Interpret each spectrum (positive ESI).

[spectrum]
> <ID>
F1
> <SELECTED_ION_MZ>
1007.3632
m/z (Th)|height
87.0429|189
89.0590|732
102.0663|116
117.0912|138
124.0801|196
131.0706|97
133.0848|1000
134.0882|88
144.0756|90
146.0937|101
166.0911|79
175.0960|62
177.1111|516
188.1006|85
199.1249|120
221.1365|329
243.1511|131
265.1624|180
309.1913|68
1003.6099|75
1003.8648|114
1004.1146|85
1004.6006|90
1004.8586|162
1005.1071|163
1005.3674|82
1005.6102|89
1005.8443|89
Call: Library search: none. Formula: undetermined. Small ions: 144.0756 C5H10N3O2+, 117.0912 C6H13O2+, 89.0590 C4H9O2+, 87.0429 C4H7O2+. Commonly read as 89.0590 (polyethylene glycol unit), though other structures fit. tR 4.6 min.

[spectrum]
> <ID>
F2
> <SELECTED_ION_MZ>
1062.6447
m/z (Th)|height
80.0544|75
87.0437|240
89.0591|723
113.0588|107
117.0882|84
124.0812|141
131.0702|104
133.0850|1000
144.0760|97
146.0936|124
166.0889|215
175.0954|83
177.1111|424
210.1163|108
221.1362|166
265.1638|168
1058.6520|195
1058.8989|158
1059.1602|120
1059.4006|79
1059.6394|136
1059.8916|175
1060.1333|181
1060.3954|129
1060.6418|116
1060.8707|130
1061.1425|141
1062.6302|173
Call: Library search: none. Formula: undetermined. Small ions: 144.0760 C5H10N3O2+, 89.0591 C4H9O2+, 87.0437 C4H7O2+. Commonly read as 89.0591 (polyethylene glycol unit), though other structures fit. tR 4.6 min.

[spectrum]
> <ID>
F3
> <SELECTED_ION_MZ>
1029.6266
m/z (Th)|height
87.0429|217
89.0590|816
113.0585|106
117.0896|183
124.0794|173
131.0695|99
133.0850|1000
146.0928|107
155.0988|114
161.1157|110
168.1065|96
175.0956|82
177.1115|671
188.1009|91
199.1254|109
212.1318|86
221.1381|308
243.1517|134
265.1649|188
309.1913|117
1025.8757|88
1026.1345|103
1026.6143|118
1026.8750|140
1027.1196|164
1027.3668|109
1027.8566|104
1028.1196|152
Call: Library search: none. Formula: undetermined. Small ions: 89.0590 C4H9O2+, 87.0429 C4H7O2+. Commonly read as 89.0590 (polyethylene glycol unit), though other structures fit. tR 4.6 min.

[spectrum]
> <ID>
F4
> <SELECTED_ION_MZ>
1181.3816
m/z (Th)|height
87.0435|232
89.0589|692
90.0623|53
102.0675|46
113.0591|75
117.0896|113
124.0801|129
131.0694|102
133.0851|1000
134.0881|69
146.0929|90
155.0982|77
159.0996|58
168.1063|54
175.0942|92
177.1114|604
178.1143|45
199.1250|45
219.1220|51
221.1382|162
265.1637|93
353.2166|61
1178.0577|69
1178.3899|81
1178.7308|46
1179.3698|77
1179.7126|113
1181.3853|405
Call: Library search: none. Formula: undetermined. Small ions: 89.0589 C4H9O2+, 87.0435 C4H7O2+. Commonly read as 89.0589 (polyethylene glycol unit), though other structures fit. tR 4.5 min.

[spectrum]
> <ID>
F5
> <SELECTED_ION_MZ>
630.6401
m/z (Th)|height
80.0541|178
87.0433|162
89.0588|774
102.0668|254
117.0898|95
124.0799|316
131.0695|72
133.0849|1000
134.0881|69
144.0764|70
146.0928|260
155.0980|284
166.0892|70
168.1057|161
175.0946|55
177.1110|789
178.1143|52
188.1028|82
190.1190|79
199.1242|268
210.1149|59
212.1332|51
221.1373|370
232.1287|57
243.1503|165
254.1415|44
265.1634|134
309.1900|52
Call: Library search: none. Formula: undetermined. Small ions: 89.0588 C4H9O2+, 87.0433 C4H7O2+. Commonly read as 89.0588 (polyethylene glycol unit), though other structures fit. tR 4.3 min.

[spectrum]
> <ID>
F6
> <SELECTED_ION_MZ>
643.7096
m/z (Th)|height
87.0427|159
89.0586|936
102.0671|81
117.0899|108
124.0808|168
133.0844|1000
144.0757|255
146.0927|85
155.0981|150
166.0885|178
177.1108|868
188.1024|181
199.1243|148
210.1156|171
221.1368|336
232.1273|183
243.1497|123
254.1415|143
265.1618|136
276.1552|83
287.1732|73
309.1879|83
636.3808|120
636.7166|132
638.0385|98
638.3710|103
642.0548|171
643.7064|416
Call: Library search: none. Formula: undetermined. Small ions: 144.0757 C5H10N3O2+, 89.0586 C4H9O2+. Commonly read as 89.0586 (polyethylene glycol unit), though other structures fit. tR 4.1 min.

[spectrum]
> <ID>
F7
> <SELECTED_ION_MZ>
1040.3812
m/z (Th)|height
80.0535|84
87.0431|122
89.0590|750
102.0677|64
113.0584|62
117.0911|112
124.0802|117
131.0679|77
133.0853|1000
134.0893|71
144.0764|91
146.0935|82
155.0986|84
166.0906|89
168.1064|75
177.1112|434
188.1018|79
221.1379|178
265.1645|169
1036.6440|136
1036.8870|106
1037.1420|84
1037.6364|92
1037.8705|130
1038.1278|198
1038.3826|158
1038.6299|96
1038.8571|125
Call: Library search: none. Formula: undetermined. Small ions: 117.0911 C6H13O2+, 89.0590 C4H9O2+, 87.0431 C4H7O2+. Commonly read as 89.0590 (polyethylene glycol unit), though other structures fit. tR 4.6 min.

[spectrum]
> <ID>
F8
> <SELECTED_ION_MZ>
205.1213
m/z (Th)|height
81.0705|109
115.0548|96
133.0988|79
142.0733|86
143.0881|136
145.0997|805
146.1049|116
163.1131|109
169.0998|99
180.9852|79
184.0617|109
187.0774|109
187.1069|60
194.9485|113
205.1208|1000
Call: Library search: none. Formula: undetermined. Neutral losses: 2 H2O to 169.0998, C2H4O2 to 145.0997. Small ions: 115.0548 C9H7+, 81.0705 C6H9+. tR 2.9 min.

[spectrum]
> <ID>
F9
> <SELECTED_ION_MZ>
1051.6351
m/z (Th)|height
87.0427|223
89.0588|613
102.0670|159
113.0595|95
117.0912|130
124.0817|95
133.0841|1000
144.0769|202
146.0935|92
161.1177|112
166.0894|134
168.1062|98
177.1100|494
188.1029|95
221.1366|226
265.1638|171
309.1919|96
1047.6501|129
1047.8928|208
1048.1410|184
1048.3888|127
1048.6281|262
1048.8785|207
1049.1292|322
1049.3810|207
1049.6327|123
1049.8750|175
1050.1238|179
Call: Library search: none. Formula: undetermined. Small ions: 161.1177 C8H17O3+, 117.0912 C6H13O2+, 89.0588 C4H9O2+. Commonly read as 89.0588 (polyethylene glycol unit), though other structures fit. tR 4.6 min.

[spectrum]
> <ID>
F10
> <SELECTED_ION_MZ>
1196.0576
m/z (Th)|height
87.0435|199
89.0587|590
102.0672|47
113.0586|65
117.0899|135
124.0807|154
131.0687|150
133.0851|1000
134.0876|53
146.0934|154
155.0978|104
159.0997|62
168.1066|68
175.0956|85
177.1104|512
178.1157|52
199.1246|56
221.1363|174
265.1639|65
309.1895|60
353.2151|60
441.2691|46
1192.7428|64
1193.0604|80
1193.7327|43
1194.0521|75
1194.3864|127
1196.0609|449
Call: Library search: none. Formula: undetermined. Small ions: 89.0587 C4H9O2+, 87.0435 C4H7O2+. Commonly read as 89.0587 (polyethylene glycol unit), though other structures fit. tR 4.5 min.

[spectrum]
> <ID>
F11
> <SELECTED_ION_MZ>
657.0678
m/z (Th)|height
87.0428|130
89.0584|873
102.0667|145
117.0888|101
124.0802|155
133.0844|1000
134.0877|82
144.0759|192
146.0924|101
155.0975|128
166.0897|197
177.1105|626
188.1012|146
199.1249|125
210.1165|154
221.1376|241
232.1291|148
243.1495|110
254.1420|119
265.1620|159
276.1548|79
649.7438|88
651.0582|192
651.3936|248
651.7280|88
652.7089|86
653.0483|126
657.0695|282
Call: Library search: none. Formula: undetermined. Small ions: 144.0759 C5H10N3O2+, 87.0428 C4H7O2+. tR 4.1 min.

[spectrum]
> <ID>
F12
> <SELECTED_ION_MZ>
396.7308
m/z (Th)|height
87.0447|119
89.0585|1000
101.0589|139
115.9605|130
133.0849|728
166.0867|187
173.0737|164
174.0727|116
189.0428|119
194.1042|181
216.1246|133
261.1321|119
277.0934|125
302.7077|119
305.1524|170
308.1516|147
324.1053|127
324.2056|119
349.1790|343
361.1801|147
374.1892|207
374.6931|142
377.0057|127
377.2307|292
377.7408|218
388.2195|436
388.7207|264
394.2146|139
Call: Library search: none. Formula: undetermined. Small ions: 166.0867 C9H12NO2+, 89.0585 C4H9O2+, 87.0447 C4H7O2+. Commonly read as 89.0585 (polyethylene glycol unit), though other structures fit. tR 3.2 min.

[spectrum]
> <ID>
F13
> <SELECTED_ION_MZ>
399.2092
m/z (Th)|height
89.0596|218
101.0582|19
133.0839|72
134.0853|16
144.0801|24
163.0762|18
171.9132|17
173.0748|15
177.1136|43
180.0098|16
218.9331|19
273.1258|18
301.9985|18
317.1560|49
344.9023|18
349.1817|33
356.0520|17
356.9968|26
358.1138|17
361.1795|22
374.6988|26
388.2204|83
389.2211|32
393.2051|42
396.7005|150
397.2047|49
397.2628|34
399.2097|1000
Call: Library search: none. Formula: undetermined. Small ions: 144.0801 C10H10N+, 89.0596 C4H9O2+. Commonly read as 89.0596 (polyethylene glycol unit), though other structures fit. tR 3.2 min.

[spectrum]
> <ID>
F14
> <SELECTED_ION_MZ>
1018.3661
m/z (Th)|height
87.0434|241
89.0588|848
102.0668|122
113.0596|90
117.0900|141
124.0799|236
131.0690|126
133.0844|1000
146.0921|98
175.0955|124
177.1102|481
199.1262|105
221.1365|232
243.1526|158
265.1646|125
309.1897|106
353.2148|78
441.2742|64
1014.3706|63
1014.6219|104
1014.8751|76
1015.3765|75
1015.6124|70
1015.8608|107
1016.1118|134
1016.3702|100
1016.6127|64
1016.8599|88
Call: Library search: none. Formula: undetermined. Small ions: 89.0588 C4H9O2+, 87.0434 C4H7O2+. Commonly read as 89.0588 (polyethylene glycol unit), though other structures fit. tR 4.6 min.

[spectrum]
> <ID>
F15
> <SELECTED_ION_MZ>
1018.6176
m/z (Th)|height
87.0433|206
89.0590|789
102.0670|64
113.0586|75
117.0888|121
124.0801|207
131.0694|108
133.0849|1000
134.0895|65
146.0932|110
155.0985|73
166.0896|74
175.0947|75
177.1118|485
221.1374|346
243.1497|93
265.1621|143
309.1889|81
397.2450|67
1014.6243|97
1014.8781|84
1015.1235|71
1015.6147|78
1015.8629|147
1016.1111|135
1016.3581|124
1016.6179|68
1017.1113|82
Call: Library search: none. Formula: undetermined. Small ions: 89.0590 C4H9O2+, 87.0433 C4H7O2+. Commonly read as 89.0590 (polyethylene glycol unit), though other structures fit. tR 4.6 min.

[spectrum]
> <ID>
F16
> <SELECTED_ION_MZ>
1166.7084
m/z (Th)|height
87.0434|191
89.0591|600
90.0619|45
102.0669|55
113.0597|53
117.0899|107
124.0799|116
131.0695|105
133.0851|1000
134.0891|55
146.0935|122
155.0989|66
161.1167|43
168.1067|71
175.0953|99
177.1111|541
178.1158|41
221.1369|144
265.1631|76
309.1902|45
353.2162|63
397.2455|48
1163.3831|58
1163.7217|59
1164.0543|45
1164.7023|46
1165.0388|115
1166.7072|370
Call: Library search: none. Formula: undetermined. Small ions: 89.0591 C4H9O2+, 87.0434 C4H7O2+. Commonly read as 89.0591 (polyethylene glycol unit), though other structures fit. tR 4.5 min.

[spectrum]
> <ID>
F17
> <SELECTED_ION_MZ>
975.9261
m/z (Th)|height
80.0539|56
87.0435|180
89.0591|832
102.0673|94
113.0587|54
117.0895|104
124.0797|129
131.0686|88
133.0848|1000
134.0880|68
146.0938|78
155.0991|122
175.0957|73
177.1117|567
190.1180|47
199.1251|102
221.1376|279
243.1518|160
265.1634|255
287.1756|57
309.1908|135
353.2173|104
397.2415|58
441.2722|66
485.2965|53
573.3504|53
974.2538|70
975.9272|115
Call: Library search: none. Formula: undetermined. Small ions: 89.0591 C4H9O2+, 87.0435 C4H7O2+. Commonly read as 89.0591 (polyethylene glycol unit), though other structures fit. tR 4.4 min.

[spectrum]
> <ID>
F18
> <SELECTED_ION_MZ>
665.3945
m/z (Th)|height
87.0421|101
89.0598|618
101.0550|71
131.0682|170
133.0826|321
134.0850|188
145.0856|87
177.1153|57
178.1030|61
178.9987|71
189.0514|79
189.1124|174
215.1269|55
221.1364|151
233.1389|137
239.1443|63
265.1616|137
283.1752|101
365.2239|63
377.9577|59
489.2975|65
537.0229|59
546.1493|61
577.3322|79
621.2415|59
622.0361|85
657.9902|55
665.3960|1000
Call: Ion formula probably C29H61O16+. Another ion of the same compound would help confirm this. tR 3.1 min.

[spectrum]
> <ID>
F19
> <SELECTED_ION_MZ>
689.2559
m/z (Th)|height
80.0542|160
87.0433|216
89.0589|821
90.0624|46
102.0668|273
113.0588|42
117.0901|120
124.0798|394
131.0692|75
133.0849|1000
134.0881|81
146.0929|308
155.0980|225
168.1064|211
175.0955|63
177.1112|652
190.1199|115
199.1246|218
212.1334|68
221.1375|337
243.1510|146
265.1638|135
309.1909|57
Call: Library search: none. Formula: undetermined. Small ions: 89.0589 C4H9O2+, 87.0433 C4H7O2+. Commonly read as 89.0589 (polyethylene glycol unit), though other structures fit. tR 4.6 min.

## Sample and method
Species: Homo sapiens
Instrument: maXis
Study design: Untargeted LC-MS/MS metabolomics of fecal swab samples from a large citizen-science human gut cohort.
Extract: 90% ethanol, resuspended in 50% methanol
Clinical group: unhealthy (not otherwise specified)
Material: feces
Title: AmericanGut3K dataset
